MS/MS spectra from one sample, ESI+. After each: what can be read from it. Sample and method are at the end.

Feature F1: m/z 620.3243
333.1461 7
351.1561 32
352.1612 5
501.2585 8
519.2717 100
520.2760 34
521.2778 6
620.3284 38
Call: Ion formula probably C34H47NNaO8+. This ion alone may not settle the call. (p = 0.64). Observed at 494 s.

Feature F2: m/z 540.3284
107.0490 12 C7H7O+
149.0950 11 C10H13O+
195.1167 7 C15H15+
197.0951 7 C14H13O+
209.1326 7 C16H17+
223.1117 4 C16H15O+
237.1256 23 C17H17O+
238.1324 5
241.1245 4
251.1783 11 C19H23+
269.1889 15 C19H25O+
270.1921 3
279.1734 100 C20H23O+
280.1765 22
297.1837 26 C20H25O2+
298.1861 5
313.1791 4
523.3056 11 C32H43O6+ (NH3 lost)
Call: Likely formula C32H42O6 ([M+NH4]+, ion C32H46NO6+). A better scan would help confirm this. (p = 0.89). Observed at 495 s.

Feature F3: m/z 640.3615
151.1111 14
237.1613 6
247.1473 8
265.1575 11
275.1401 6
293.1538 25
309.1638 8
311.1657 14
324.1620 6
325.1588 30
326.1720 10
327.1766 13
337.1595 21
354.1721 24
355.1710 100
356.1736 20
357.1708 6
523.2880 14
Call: Formula candidates: C40H50NO6+ (97% of fragment height). Observed at 496 s.

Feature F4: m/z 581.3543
151.1137 89
189.0909 24 C12H13O2+
209.1001 20 C8H17O6+
227.1053 38 C15H15O2+
241.1234 17 C16H17O2+
265.1508 22
266.1597 19 C11H24NO6+
269.1828 23 C14H25N2O3+
275.1304 34
279.1737 100 C20H23O+
283.1708 21 C19H23O2+
293.1519 68
294.1573 24
297.1825 26
311.1601 50
312.1645 27
579.3303 46
581.3502 19
Call: Ion formula probably C34H49N2O6+. This ion alone may not settle the call. (p = 0.74). Observed at 498 s.

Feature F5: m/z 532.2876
83.0506 9 C5H7O+
211.1111 5 C15H15O+
225.1278 6 C16H17O+
237.1284 6 C17H17O+
239.1047 5 C16H15O2+
253.1186 9
267.1758 20 C19H23O+
277.1596 18 C20H21O+
295.1683 100 C20H23O2+
296.1711 20
313.1766 21 C20H25O3+
314.1779 6
327.1882 5
337.1782 21 C22H25O3+
338.1793 7
355.1901 19 C22H27O4+
356.1936 5
395.2211 6 C25H31O4+
Call: Likely formula C29H38O8 ([M+NH4]+, ion C29H42NO8+). Likely class: Prenol lipids. A better scan would help confirm this. (p = 0.87). Observed at 501 s.

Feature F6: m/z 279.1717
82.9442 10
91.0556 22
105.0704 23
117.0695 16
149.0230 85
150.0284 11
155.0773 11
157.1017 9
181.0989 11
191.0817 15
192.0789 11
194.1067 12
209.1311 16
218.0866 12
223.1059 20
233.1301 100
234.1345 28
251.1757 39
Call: Ion formula probably C20H23O+. Possibly formed in the source. Observed at 501 s.

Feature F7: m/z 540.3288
149.0964 5 C10H13O+
151.1109 9 C10H15O+
207.1170 6 C16H15+
209.1303 4 C16H17+
225.1258 6 C16H17O+
237.1274 10 C17H17O+
249.1631 6 C19H21+
251.1429 11 C18H19O+
267.1729 11 C19H23O+
269.1883 5 C19H25O+
277.1568 9 C20H21O+
279.1726 39 C20H23O+
280.1747 9
295.1678 28 C20H23O2+
296.1712 6
297.1849 9 C20H25O2+
313.1792 100 C20H25O3+
314.1833 21
Call: Likely formula C32H42O6 ([M+NH4]+, ion C32H46NO6+). Likely class: Prenol lipids. A better scan would help confirm this. (p = 0.90). Observed at 503 s.

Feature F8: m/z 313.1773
99.0452 5 C5H7O2+
123.0803 9 C8H11O+
127.0390 8 C6H7O3+
163.1118 6 C11H15O+
171.0801 6 C12H11O+
183.1132 4
191.1056 5 C12H15O2+
199.1114 4 C14H15O+
207.1151 7 C16H15+
211.1089 5 C15H15O+
225.1255 9 C16H17O+ (C4H8O2 lost)
239.1801 4 C18H23+ (C2H2O3 lost)
253.1200 6 C17H17O2+ (C3H8O lost)
267.1729 10 C19H23O+ (CH2O2 lost)
285.1835 6 C19H25O2+ (CO lost)
295.1670 20 C20H23O2+ (H2O lost)
296.1714 6
313.1791 100 C20H25O3+ (precursor)
Call: Ion formula probably C20H25O3+. A better scan would help confirm this. (p = 0.84). Observed at 503 s.

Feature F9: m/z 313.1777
123.0445 4 C7H7O2+
123.0807 7 C8H11O+
127.0388 7 C6H7O3+
163.1111 5 C11H15O+
171.0796 6 C12H11O+
183.1122 4
191.1057 5 C12H15O2+
197.1314 4 C15H17+
207.1156 8 C16H15+
211.1113 5 C15H15O+
225.1263 7 C16H17O+ (C4H8O2 lost)
253.1205 5 C17H17O2+ (C3H8O lost)
267.1744 10 C19H23O+ (CH2O2 lost)
277.1579 5 C20H21O+ (2 H2O lost)
285.1836 4 C19H25O2+ (CO lost)
295.1682 20 C20H23O2+ (H2O lost)
296.1717 5
313.1799 100 C20H25O3+ (precursor)
Call: Ion formula probably C20H25O3+. A better scan would help confirm this. (p = 0.84). Observed at 505 s.

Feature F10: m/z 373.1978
123.0446 6 C7H7O2+
123.0794 6 C8H11O+
133.1004 5 C10H13+
149.0963 5 C10H13O+
159.0784 4 C11H11O+
189.1265 5 C13H17O+
199.1111 13 C14H15O+
217.1215 38 C14H17O2+
218.1238 5
225.1244 5 C16H17O+
253.1222 8 C17H17O2+
267.1735 9 C19H23O+
277.1563 6 C20H21O+ (C2H8O4 lost)
295.1683 43 C20H23O2+ (C2H6O3 lost)
296.1713 10
313.1793 100 C20H25O3+ (C2H4O2 lost)
314.1829 24
355.1897 10 C22H27O4+ (H2O lost)
Call: Ion formula probably C22H29O5+. (p = 0.55). Observed at 506 s.

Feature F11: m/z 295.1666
135.0817 7 C9H11O+
159.0803 4 C11H11O+
171.0800 4 C12H11O+
173.0937 6 C12H13O+
197.0968 4 C14H13O+ (C6H10O lost)
197.1293 5
207.1160 4 C16H15+ (C4H8O2 lost)
209.1329 4 C16H17+ (C4H6O2 lost)
211.1108 11 C15H15O+ (C5H8O lost)
225.1259 12 C16H17O+ (C4H6O lost)
235.1120 6 C17H15O+ (C3H8O lost)
239.1033 5 C16H15O2+ (C4H8 lost)
249.1620 9 C19H21+ (CH2O2 lost)
253.1203 11 C17H17O2+ (C3H6 lost)
267.1740 34 C19H23O+ (CO lost)
268.1738 6
277.1580 19 C20H21O+ (H2O lost)
295.1686 100 C20H23O2+ (precursor)
Call: Ion formula probably C20H23O2+. A better scan would help confirm this. (p = 0.73). Observed at 507 s.

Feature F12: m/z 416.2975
125.0602 4 C7H9O2+
135.0430 3
153.0540 32 C8H9O3+
171.0645 83 C8H11O4+
172.0675 9
189.0741 4
227.1268 100 C12H19O4+
228.1296 15
339.2521 11 C20H35O4+ (C2H7NO2 lost)
Call: Composition C22H42NO6+; not identified further. A better scan would help confirm this. (p = 0.92). Observed at 510 s.

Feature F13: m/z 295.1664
135.0793 5 C9H11O+
171.0797 4 C12H11O+
171.1139 4
173.0941 4 C12H13O+
197.0944 4 C14H13O+ (C6H10O lost)
199.1099 5 C14H15O+ (C6H8O lost)
207.1159 6 C16H15+ (C4H8O2 lost)
211.1095 12 C15H15O+ (C5H8O lost)
212.1169 3
225.1259 10 C16H17O+ (C4H6O lost)
239.1065 5 C16H15O2+ (C4H8 lost)
249.1626 7 C19H21+ (CH2O2 lost)
253.1207 10 C17H17O2+ (C3H6 lost)
253.1548 4
267.1722 36 C19H23O+ (CO lost)
268.1777 7
277.1565 16 C20H21O+ (H2O lost)
295.1683 100 C20H23O2+ (precursor)
Call: Ion formula probably C20H23O2+. (p = 0.73). Observed at 510 s.

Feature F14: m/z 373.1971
123.0442 7 C7H7O2+
123.0813 6 C8H11O+
149.0942 6 C10H13O+
177.0914 4 C11H13O2+
189.1275 5 C13H17O+
199.1085 10
217.1201 38 C14H17O2+
218.1237 5
225.1267 5 C16H17O+
253.1213 7 C17H17O2+
267.1720 8 C19H23O+
295.1666 43 C20H23O2+ (C2H6O3 lost)
296.1706 7
313.1778 100 C20H25O3+ (C2H4O2 lost)
314.1810 23
315.1830 4
335.2176 7
355.1893 8 C22H27O4+ (H2O lost)
Call: Ion formula probably C22H29O5+. (p = 0.55). Observed at 514 s.

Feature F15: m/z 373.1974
123.0458 4
123.0794 7 C8H11O+
149.0953 5 C10H13O+
171.1152 4
189.1271 6 C13H17O+
199.1101 13 C14H15O+
217.1212 34 C14H17O2+
218.1234 5
225.1257 5 C16H17O+
253.1189 5 C17H17O2+
267.1706 7 C19H23O+
277.1580 6 C20H21O+ (C2H8O4 lost)
295.1670 39 C20H23O2+ (C2H6O3 lost)
296.1708 8
313.1783 100 C20H25O3+ (C2H4O2 lost)
314.1815 22
335.2194 4
355.1866 8 C22H27O4+ (H2O lost)
Call: Ion formula probably C22H29O5+. (p = 0.55). Observed at 515 s.

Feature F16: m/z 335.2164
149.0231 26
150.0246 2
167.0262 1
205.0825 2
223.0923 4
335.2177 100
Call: Ion formula probably C18H32NaO4+. This ion alone may not settle the call. Observed at 517 s.

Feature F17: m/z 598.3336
175.0732 4 C11H11O2+
201.0893 5 C13H13O2+
211.1097 5 C15H15O+
225.1251 7 C16H17O+
237.1248 8 C17H17O+
239.1044 5 C16H15O2+
239.1771 4
249.1608 7 C19H21+
253.1186 7
267.1729 26 C19H23O+
277.1561 25 C20H21O+
278.1585 6
295.1667 100 C20H23O2+
296.1714 23
313.1770 28 C20H25O3+
314.1839 6 C12H28NO8+
337.1776 12 C22H25O3+
355.1881 19 C22H27O4+
Call: Ion formula probably C34H48NO8+. (p = 0.59). Observed at 519 s.

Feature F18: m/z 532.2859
83.0541 7
187.0760 5 C12H11O2+
207.1103 5
211.1064 4
237.1290 5 C17H17O+
249.1631 5 C19H21+
253.0657 11
267.1723 16 C19H23O+
277.1566 18 C20H21O+
278.1572 6
295.1676 100 C20H23O2+
296.1685 27
309.1296 5 C16H21O6+
313.1782 22 C20H25O3+
327.1389 5
337.1771 20 C22H25O3+
355.1898 17 C22H27O4+
356.1908 6
Call: Likely formula C29H38O8 ([M+NH4]+, ion C29H42NO8+). A better scan would help confirm this. (p = 0.87). Observed at 520 s.

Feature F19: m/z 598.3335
161.0567 5
211.1091 6 C15H15O+
225.1255 7 C16H17O+
237.1258 10 C17H17O+
239.1036 6 C16H15O2+
249.1630 7 C19H21+
253.1222 7 C17H17O2+
267.1720 29 C19H23O+
268.1758 6
277.1559 28 C20H21O+
278.1611 7
295.1676 100 C20H23O2+
296.1702 25
313.1770 31 C20H25O3+
314.1801 6
327.1930 6 C21H27O3+
337.1763 19 C22H25O3+
355.1885 24 C22H27O4+
Call: Ion formula probably C34H48NO8+. (p = 0.59). Observed at 520 s.

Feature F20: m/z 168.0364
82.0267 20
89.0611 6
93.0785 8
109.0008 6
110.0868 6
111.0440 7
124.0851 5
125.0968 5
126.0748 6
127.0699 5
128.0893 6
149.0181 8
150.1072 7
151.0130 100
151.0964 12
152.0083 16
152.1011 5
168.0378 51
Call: Formula candidates: C4H7N3NaO3+ (37% of fragment height). Observed at 521 s.

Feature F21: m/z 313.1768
99.0446 30 C5H7O2+
127.0382 100 C6H7O3+
128.0414 8
163.1099 5 C11H15O+
169.0964 4
183.0984 25
189.1155 4
201.1104 5
207.1184 8 C16H15+
211.1069 4
212.1128 4
225.1270 7 C16H17O+ (C4H8O2 lost)
253.1190 6 C17H17O2+ (C3H8O lost)
267.1737 7 C19H23O+ (CH2O2 lost)
277.1570 7 C20H21O+ (2 H2O lost)
295.1667 22 C20H23O2+ (H2O lost)
296.1715 4
313.1763 73 C20H25O3+ (precursor)
Call: Ion formula probably C20H25O3+. A better scan would help confirm this. (p = 0.79). Observed at 521 s.

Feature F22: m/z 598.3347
211.1092 7 C15H15O+
225.1255 9 C16H17O+
227.1009 6
237.1247 7 C17H17O+
239.1032 6
249.1613 10 C19H21+
253.1173 7
267.1721 33 C19H23O+
268.1744 5
277.1562 28 C20H21O+
295.1673 100 C20H23O2+
296.1703 22
313.1783 31 C20H25O3+
314.1787 6
327.1877 6
337.1776 19 C22H25O3+
355.1872 26 C22H27O4+
356.1935 6
Call: Ion formula probably C34H48NO8+. (p = 0.59). Observed at 522 s.

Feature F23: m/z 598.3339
121.1007 7 C9H13+
149.0942 12 C10H13O+
207.1140 6 C16H15+
211.1123 7 C15H15O+
225.1237 6
227.1039 6 C15H15O2+
237.1262 8 C17H17O+
239.1044 7 C16H15O2+
249.1614 12 C19H21+
253.1228 9 C17H17O2+
267.1725 33 C19H23O+
277.1557 33 C20H21O+
295.1673 100 C20H23O2+
296.1694 23
313.1786 34 C20H25O3+
314.1808 9
337.1770 18 C22H25O3+
355.1864 19 C22H27O4+
Call: Ion formula probably C34H48NO8+. (p = 0.59). Observed at 524 s.

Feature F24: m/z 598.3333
149.0948 22 C10H13O+
173.0940 5 C12H13O+
225.1243 11 C16H17O+
237.1252 8 C17H17O+
239.1758 6
249.1609 10 C19H21+
253.1187 9
267.1713 31 C19H23O+
268.1743 8
277.1570 31 C20H21O+
278.1591 7
295.1670 100 C20H23O2+
296.1713 21
313.1779 33 C20H25O3+
314.1812 8
337.1769 18 C22H25O3+
338.1796 6
355.1880 21 C22H27O4+
Call: Ion formula probably C34H48NO8+. (p = 0.59). Observed at 525 s.

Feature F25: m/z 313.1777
99.0447 25 C5H7O2+
127.0380 100 C6H7O3+
128.0430 8
145.1050 5
157.1012 8 C12H13+
168.0369 9
169.1024 5 C13H13+
173.0927 7
173.1228 7
183.0986 26
209.1268 5
213.1257 9 C15H17O+
225.1244 12 C16H17O+ (C4H8O2 lost)
267.1714 11 C19H23O+ (CH2O2 lost)
271.1355 7 C17H19O3+ (C3H6 lost)
295.1673 24 C20H23O2+ (H2O lost)
296.1711 6
313.1776 89 C20H25O3+ (precursor)
Call: Ion formula probably C20H25O3+. A better scan would help confirm this. (p = 0.87). Observed at 526 s.

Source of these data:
Source given for the study: eudicotyledons
Mass spectrometer: Maxis II q-TOF
Preparation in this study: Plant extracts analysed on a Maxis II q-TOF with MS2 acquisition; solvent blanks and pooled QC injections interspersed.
Title: Various plant parts
